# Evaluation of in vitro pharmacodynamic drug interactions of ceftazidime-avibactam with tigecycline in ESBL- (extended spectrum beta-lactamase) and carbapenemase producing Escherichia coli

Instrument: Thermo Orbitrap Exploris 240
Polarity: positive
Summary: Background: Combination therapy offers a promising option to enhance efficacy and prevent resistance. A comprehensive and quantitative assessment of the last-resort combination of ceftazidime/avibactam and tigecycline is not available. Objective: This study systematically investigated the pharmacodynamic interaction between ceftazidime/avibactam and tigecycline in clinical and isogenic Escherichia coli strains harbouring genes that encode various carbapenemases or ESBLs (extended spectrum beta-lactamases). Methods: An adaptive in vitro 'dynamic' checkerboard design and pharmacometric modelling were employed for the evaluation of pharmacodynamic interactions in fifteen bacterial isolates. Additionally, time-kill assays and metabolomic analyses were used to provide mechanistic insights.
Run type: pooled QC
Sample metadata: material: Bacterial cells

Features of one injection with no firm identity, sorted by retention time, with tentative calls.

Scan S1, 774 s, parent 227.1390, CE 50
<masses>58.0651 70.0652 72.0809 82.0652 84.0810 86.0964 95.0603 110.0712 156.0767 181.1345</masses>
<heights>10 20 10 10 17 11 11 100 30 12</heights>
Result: Ion C11H19N2O3+, likely [M+H]+ of C11H18N2O3; structure open. The spectrum may be mixed.

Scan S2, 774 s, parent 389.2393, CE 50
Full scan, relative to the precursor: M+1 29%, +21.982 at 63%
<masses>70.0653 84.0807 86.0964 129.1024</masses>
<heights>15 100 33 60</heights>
<annotation>"C4H8N+" "C5H10N+" "C5H12N+" "C6H13N2O+"</annotation>
Result: [M+H]+ of C17H32N4O6; a weak lead is Lys-Ile-Glu, CCC(C)C(NC(=O)C(N)CCCCN)C(=O)NC(CCC(=O)O)C(=O)O or something close to it. Likely class: Polypeptides. Estimated probability 0.51.
Ranked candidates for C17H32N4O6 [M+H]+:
  Lys-Ile-Glu, CCC(C)C(NC(=O)C(N)CCCCN)C(=O)NC(CCC(=O)O)C(=O)O (30%)
  Lys-Leu-Glu, CC(C)CC(NC(=O)C(N)CCCCN)C(=O)NC(CCC(=O)O)C(=O)O (11%)
  not listed (59%)

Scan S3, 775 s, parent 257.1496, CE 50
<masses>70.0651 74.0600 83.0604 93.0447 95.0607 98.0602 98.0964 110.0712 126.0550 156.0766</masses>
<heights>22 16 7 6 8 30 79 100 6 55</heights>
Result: Best ion formula, uncertain: C12H21N2O4+. This scan alone may not settle the call. The spectrum may be mixed.

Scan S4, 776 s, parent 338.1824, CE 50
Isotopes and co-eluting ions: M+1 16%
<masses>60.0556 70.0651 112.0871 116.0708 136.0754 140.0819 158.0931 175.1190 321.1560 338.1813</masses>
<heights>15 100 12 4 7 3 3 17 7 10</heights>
<annotation>"" "C4H8N+" "C5H10N3+" "" "C8H10NO+" "" "" "C6H15N4O2+" "C15H21N4O4+ (NH3 lost)" "C15H24N5O4+ precursor"</annotation>
Result: [M+H]+ of C15H23N5O4; a weak lead is Arginyltyrosine, N=C(N)NCCCC(N)C(=O)NC(Cc1ccc(O)cc1)C(=O)O or something close to it. Likely class: Carboxylic acids and derivatives. Estimated probability 0.51.
Ranked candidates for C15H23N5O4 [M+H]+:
  Arginyltyrosine, N=C(N)NCCCC(N)C(=O)NC(Cc1ccc(O)cc1)C(=O)O (18%)
  Kyotorphin, N=C(N)NCCCC(NC(=O)C(N)Cc1ccc(O)cc1)C(=O)O (10%)
  not listed (72%)

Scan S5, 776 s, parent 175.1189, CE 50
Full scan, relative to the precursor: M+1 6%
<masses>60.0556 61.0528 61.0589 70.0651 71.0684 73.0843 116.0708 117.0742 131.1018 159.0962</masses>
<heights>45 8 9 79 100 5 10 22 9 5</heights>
<annotation>"" "" "" "C4H8N+" "" "" "C5H10NO2+ (CH5N3 lost)" "" "" ""</annotation>
Result: Composition C6H15N4O2+; not identified further. Likely class: Carboxylic acids and derivatives. Estimated probability 1.00.

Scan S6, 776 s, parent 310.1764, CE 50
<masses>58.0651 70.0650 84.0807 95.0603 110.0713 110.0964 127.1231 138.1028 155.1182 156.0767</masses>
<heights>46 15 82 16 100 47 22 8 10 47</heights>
<annotation>"C3H8N+" "C4H8N+" "C5H10N+" "C5H7N2+" "C5H8N3+" "C7H12N+" "C7H15N2+" "C7H12N3+" "C8H15N2O+" "C6H10N3O2+"</annotation>
Result: Ion C15H24N3O4+, likely [M+H]+ of C15H23N3O4; structure open. Estimated probability 0.79. The spectrum may be mixed.

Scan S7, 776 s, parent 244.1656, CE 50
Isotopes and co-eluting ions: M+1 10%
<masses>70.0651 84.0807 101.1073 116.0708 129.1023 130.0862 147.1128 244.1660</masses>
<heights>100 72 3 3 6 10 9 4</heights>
<annotation>"C4H8N+" "C5H10N+" "" "" "C6H13N2O+" "C6H12NO2+" "C6H15N2O2+ (C5H7NO lost)" "C11H22N3O3+ precursor"</annotation>
Result: [M+H]+ of C11H21N3O3; a weak lead is Lysylproline, NCCCCC(N)C(=O)N1CCCC1C(=O)O or something close to it. Likely class: Carboxylic acids and derivatives. Estimated probability 0.50.
Ranked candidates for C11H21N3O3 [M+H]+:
  Lysylproline, NCCCCC(N)C(=O)N1CCCC1C(=O)O (17%)
  prolyllysine, NCCCCC(NC(=O)C1CCCN1)C(=O)O (14%)
  not listed (69%)

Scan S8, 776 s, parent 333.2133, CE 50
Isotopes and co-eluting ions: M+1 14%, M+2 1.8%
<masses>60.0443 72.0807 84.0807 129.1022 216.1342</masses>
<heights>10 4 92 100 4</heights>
<annotation>"C2H6NO+" "" "C5H10N+" "C6H13N2O+" "C9H18N3O3+"</annotation>
Result: [M+H]+ of C14H28N4O5; a weak lead is Ser-Lys-Val, CC(C)C(NC(=O)C(CCCCN)NC(=O)C(N)CO)C(=O)O or something close to it. Likely class: Polypeptides. Estimated probability 0.57.
Ranked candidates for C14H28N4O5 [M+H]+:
  Ser-Lys-Val, CC(C)C(NC(=O)C(CCCCN)NC(=O)C(N)CO)C(=O)O (57%)
  not listed (43%)

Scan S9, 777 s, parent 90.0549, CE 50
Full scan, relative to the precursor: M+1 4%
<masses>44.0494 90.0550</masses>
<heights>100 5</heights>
<annotation>"C2H6N+ (CH2O2 lost)" "C3H8NO2+ precursor"</annotation>
Result: [M+H]+ of C3H7NO2; best candidate, uncertain: Alanine, CC(N)C(=O)O. Likely class: Carboxylic acids and derivatives. Estimated probability 0.51.
Ranked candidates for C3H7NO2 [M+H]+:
  Alanine, CC(N)C(=O)O (51%)
  Sarcosine, CNCC(=O)O (13%)
  not listed (36%)

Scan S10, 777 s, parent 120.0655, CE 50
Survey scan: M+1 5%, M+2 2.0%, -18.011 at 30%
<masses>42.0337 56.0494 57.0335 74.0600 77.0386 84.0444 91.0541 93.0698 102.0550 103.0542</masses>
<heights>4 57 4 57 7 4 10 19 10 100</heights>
<annotation>"C2H4N+ (C2H6O3 lost)" "C3H6N+ (CH2O2 + H2O lost)" "C3H5O+ (CH5NO2 lost)" "C3H8NO+ (CH2O2 lost)" "" "" "" "" "C4H8NO2+ (H2O lost)" ""</annotation>
Result: Composition C4H10NO3+; not identified further. Likely class: Carboxylic acids and derivatives. Estimated probability 1.00.

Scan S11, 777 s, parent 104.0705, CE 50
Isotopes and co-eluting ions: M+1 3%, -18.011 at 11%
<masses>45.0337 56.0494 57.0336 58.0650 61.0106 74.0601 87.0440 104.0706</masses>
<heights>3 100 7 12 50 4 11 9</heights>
<annotation>"" "C3H6N+ (CH4O2 lost)" "C3H5O+ (CH5NO lost)" "C3H8N+ (CH2O2 lost)" "" "C3H8NO+ (CH2O lost)" "C4H7O2+ (NH3 lost)" "C4H10NO2+ precursor"</annotation>
Result: Ion C4H10NO2+, likely [M+H]+ of C4H9NO2; structure open. Estimated probability 0.86.
Ranked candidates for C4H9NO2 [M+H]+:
  (3-aminooxetan-3-yl)methanol, NC1(CO)COC1 (11%)
  not listed (89%)

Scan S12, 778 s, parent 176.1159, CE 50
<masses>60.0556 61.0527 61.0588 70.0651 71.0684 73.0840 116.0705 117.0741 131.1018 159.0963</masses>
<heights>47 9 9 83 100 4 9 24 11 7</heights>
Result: Low-mass fragments fit 116.0705 C5H10NO2+, 70.0651 C4H8N+. Often a marker: 70.0651 (proline immonium); isomers are possible. No confident formula. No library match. The spectrum may be mixed.

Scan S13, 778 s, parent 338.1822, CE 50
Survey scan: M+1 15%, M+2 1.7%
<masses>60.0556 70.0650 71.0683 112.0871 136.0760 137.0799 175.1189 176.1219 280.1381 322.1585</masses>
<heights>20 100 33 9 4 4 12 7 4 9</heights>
<annotation>"" "C4H8N+" "" "C5H10N3+" "" "C5H13O4+" "C6H15N4O2+" "" "" ""</annotation>
Result: [M+H]+ of C15H23N5O4; a weak lead is Arginyltyrosine, N=C(N)NCCCC(N)C(=O)NC(Cc1ccc(O)cc1)C(=O)O or something close to it. Likely class: Carboxylic acids and derivatives. Estimated probability 0.51.
Ranked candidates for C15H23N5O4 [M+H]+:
  Arginyltyrosine, N=C(N)NCCCC(N)C(=O)NC(Cc1ccc(O)cc1)C(=O)O (32%)
  Kyotorphin, N=C(N)NCCCC(NC(=O)C(N)Cc1ccc(O)cc1)C(=O)O (6%)
  not listed (62%)

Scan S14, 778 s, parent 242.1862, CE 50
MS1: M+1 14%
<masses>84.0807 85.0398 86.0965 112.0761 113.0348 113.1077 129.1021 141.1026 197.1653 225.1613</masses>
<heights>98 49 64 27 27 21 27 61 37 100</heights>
<annotation>"C5H10N+" "C3H5N2O+" "C5H12N+" "C6H10NO+" "C4H5N2O2+" "C6H13N2+" "C6H13N2O+" "C7H13N2O+" "C11H21N2O+ (CH3NO lost)" ""</annotation>
Result: Ion C12H24N3O2+, likely [M+H]+ of C12H23N3O2; structure open. Estimated probability 0.74.
Ranked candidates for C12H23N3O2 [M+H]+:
  3-(4-aminobutyl)-6-(2-methylpropyl)piperazine-2,5-dione, CC(C)CC1NC(=O)C(CCCCN)NC1=O (23%)
  3-(4-aminobutyl)-6-[(2S)-butan-2-yl]piperazine-2,5-dione, CCC(C)C1NC(=O)C(CCCCN)NC1=O (in silico) (4%)
  not listed (73%)

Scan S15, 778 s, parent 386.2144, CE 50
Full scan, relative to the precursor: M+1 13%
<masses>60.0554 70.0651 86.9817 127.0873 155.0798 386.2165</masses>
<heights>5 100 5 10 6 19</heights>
<annotation>"" "C4H8N+" "" "C6H11N2O+" "" "C15H28N7O5+ precursor"</annotation>
Result: Best ion formula, uncertain: C15H28N7O5+. Estimated probability 0.56.
Ranked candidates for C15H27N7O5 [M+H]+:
  N=C(N)NCCCC(NC(=O)CNC(=O)C1CCCN1C(=O)CN)C(=O)O (in silico) (7%)
  asparagylprolylarginine, NC(=O)CC(N)C(=O)N1CCCC1C(=O)NC(CCCN=C(N)N)C(=O)O (4%)
  not listed (89%)

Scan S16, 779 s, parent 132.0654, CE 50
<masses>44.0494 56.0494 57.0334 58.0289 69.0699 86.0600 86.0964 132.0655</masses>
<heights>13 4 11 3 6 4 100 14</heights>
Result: Composition C5H10NO3+; not identified further. Some main peaks are unassigned, so the spectrum may be mixed. The spectrum may be mixed.

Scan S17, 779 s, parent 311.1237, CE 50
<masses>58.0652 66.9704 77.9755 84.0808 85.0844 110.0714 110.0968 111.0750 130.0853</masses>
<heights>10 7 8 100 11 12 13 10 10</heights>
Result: Low-mass fragments fit 110.0968 C7H12N+, 110.0714 C5H8N3+, 84.0808 C5H10N+, 58.0652 C3H8N+. Often a marker: 84.0808 (lysine or pipecolate immonium); isomers are possible. Ranked ion formulas (unconfirmed): C14H19N2O6+, score 0.30. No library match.

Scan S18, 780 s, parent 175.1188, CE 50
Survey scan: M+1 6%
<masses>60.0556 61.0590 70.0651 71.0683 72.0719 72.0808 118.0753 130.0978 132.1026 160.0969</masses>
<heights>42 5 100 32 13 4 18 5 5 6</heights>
<annotation>"" "" "C4H8N+" "" "" "C4H10N+" "" "C5H12N3O+ (CH3NO lost)" "" ""</annotation>
Result: [M+H]+ of C6H14N4O2; best candidate, uncertain: Arginine, NC(N)=NCCCC(N)C(=O)O. Likely class: Carboxylic acids and derivatives. Estimated probability 0.55.
Ranked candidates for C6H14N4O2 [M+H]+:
  Arginine, NC(N)=NCCCC(N)C(=O)O (55%)
  not listed (45%)

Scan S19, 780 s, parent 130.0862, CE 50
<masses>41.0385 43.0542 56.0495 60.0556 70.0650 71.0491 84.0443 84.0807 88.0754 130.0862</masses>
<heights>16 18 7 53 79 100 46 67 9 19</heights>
<annotation>"C3H5+ (C3H7NO2 lost)" "C3H7+ (C3H5NO2 lost)" "C3H6N+ (C3H6O2 lost)" "" "C4H8N+ (C2H4O2 lost)" "C4H7O+ (C2H5NO lost)" "C4H6NO+ (C2H6O lost)" "C5H10N+ (CH2O2 lost)" "C4H10NO+ (C2H2O lost)" "C6H12NO2+ precursor"</annotation>
Result: Ion C6H12NO2+, likely [M+H]+ of C6H11NO2; structure open. Estimated probability 0.86. The spectrum may be mixed.
Ranked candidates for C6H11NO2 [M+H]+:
  4-Acetamidobutanal, CC(=O)NCCCC=O (27%)
  Pipecolic acid, O=C(O)C1CCCCN1 (4%)
  not listed (69%)

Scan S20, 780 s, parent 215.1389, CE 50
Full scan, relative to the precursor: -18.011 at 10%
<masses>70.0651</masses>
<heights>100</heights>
<annotation>"C4H8N+"</annotation>
Result: [M+H]+ of C10H18N2O3; probably H-Pro-Val-OH, CC(C)C(NC(=O)C1CCCN1)C(=O)O or a near isomer. Likely class: Carboxylic acids and derivatives. Estimated probability 0.78.
Ranked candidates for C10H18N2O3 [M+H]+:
  H-Pro-Val-OH, CC(C)C(NC(=O)C1CCCN1)C(=O)O (78%)
  not listed (22%)

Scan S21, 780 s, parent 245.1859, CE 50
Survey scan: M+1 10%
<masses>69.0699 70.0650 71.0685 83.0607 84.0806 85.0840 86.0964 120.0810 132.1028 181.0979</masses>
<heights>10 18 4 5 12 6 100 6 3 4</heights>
<annotation>"C5H9+" "C4H8N+" "" "C4H7N2+" "C5H10N+" "" "C5H12N+" "C8H10N+" "" ""</annotation>
Result: [M+H]+ of C12H24N2O3; a weak lead is H-Leu-Ile-OH, CCC(C)C(NC(=O)C(N)CC(C)C)C(=O)O or something close to it. Likely class: Carboxylic acids and derivatives. Estimated probability 0.56.

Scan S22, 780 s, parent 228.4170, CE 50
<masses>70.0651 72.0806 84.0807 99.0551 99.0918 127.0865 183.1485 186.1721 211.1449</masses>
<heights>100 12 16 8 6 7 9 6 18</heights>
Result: No confident formula. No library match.

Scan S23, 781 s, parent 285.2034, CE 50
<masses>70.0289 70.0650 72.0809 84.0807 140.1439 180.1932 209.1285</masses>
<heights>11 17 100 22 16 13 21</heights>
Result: Low-mass fragments fit 84.0807 C5H10N+, 72.0809 C4H10N+, 70.0650 C4H8N+, 70.0289 C3H4NO+. Often a marker: 84.0807 (lysine or pipecolate immonium), 70.0650 (proline immonium); isomers are possible. No confident formula. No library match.

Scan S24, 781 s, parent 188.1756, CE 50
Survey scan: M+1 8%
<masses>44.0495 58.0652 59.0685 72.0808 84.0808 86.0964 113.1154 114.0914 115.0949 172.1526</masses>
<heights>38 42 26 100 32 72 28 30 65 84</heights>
<annotation>"C2H6N+" "C3H8N+" "" "C4H10N+" "C5H10N+" "C5H12N+" "" "C6H12NO+ (C3H10N2 lost)" "" ""</annotation>
Result: Ion C9H22N3O+, likely [M+H]+ of C9H21N3O; structure open. Estimated probability 0.78.
Ranked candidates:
  N8-Acetylspermidine, CC(=O)NCCCCNCCCN as [M+H]+ (29%)
  N1-Acetylspermidine, CC(=O)NCCCNCCCCN as [M+H]+ (4%)
  N-(4-aminobutyl)-3-methylbut-2-enamide, CC(C)=CC(=O)NCCCCN as [M+NH4]+ (3%)
  not listed (64%)

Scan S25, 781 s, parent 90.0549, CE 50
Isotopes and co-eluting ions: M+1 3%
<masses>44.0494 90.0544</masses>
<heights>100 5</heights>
<annotation>"C2H6N+ (CH2O2 lost)" "C3H8NO2+ precursor"</annotation>
Result: [M+H]+ of C3H7NO2; best candidate, uncertain: Alanine, CC(N)C(=O)O. Likely class: Carboxylic acids and derivatives. Estimated probability 0.51.
Ranked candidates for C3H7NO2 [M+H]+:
  Alanine, CC(N)C(=O)O (51%)
  Sarcosine, CNCC(=O)O (13%)
  not listed (36%)

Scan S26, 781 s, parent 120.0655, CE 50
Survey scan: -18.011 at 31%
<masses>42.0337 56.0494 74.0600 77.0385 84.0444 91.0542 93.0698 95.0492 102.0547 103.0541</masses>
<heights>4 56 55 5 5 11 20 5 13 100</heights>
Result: Composition C4H10NO3+; not identified further.

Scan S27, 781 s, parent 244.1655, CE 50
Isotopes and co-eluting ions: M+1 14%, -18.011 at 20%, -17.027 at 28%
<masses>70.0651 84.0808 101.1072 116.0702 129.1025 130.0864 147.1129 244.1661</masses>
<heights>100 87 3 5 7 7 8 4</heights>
<annotation>"C4H8N+" "C5H10N+" "" "C5H10NO2+" "C6H13N2O+" "C6H12NO2+" "C6H15N2O2+ (C5H7NO lost)" "C11H22N3O3+ precursor"</annotation>
Result: [M+H]+ of C11H21N3O3; a weak lead is Lysylproline, NCCCCC(N)C(=O)N1CCCC1C(=O)O or something close to it. Likely class: Carboxylic acids and derivatives. Estimated probability 0.50.
Ranked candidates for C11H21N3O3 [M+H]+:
  Lysylproline, NCCCCC(N)C(=O)N1CCCC1C(=O)O (17%)
  prolyllysine, NCCCCC(NC(=O)C1CCCN1)C(=O)O (14%)
  not listed (69%)

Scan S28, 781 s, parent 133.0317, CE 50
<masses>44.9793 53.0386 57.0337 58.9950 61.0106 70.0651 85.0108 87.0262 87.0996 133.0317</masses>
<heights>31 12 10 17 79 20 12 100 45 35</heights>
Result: Mass differences fit CH2O2 to 87.0262. Low-mass fragments fit 57.0337 C3H5O+, 53.0386 C4H5+. No confident formula. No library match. The spectrum may be mixed.

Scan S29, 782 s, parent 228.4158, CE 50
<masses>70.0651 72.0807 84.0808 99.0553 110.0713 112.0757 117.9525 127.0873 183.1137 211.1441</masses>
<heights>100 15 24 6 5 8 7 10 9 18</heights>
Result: No confident formula. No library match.

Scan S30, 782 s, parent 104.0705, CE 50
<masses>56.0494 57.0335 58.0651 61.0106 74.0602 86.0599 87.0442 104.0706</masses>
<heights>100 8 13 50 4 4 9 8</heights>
<annotation>"C3H6N+ (CH4O2 lost)" "C3H5O+ (CH5NO lost)" "C3H8N+ (CH2O2 lost)" "" "" "C4H8NO+ (H2O lost)" "C4H7O2+ (NH3 lost)" "C4H10NO2+ precursor"</annotation>
Result: Ion C4H10NO2+, likely [M+H]+ of C4H9NO2; structure open. Estimated probability 0.86.
Ranked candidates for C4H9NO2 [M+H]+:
  (3-aminooxetan-3-yl)methanol, NC1(CO)COC1 (11%)
  not listed (89%)

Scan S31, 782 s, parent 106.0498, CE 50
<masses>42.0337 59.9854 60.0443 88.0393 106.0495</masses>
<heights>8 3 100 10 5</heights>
<annotation>"C2H4N+ (CH2O2 + H2O lost)" "" "C2H6NO+ (CH2O2 lost)" "C3H6NO2+ (H2O lost)" "C3H8NO3+ precursor"</annotation>
Result: [M+H]+ of C3H7NO3, probably SERINE, NC(CO)C(=O)O. Likely class: Carboxylic acids and derivatives. Estimated probability 0.72.
Ranked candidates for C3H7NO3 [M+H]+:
  SERINE, NC(CO)C(=O)O (72%)
  not listed (28%)

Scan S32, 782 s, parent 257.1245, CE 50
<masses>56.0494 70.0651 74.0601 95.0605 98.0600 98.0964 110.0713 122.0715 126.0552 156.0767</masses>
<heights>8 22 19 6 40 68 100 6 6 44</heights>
<annotation>"C3H6N+" "C4H8N+" "C3H8NO+" "C5H7N2+" "C5H8NO+" "C6H12N+" "C5H8N3+" "C6H8N3+" "C6H8NO2+" "C6H10N3O2+"</annotation>
Result: [M+H]+ of C10H16N4O4; probably Thr-His, CC(O)C(N)C(=O)NC(Cc1cnc[nH]1)C(=O)O or a near isomer. Likely class: Carboxylic acids and derivatives. Estimated probability 0.71. The spectrum may be mixed.
Ranked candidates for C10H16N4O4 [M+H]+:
  Thr-His, CC(O)C(N)C(=O)NC(Cc1cnc[nH]1)C(=O)O (71%)
  not listed (29%)

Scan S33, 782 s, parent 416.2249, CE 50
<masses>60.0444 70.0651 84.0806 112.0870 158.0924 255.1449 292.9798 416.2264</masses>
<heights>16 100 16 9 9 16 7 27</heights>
<annotation>"C2H6NO+" "C4H8N+" "C5H10N+" "C5H10N3+" "C6H12N3O2+" "C11H19N4O3+" "" "C16H30N7O6+ precursor"</annotation>
Result: Ion C16H30N7O6+, likely [M+H]+ of C16H29N7O6; structure open. Likely class: Polypeptides. Estimated probability 0.88.

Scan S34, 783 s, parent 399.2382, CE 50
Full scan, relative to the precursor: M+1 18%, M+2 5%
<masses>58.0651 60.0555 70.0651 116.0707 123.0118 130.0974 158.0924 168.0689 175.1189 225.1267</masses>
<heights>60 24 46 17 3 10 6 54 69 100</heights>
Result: Low-mass fragments fit 158.0924 C6H12N3O2+, 130.0974 C5H12N3O+, 116.0707 C5H10NO2+, 70.0651 C4H8N+, 58.0651 C3H8N+. Often a marker: 70.0651 (proline immonium); isomers are possible. Ranked ion formulas (unconfirmed): C22H31N4O3+, score 0.08. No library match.
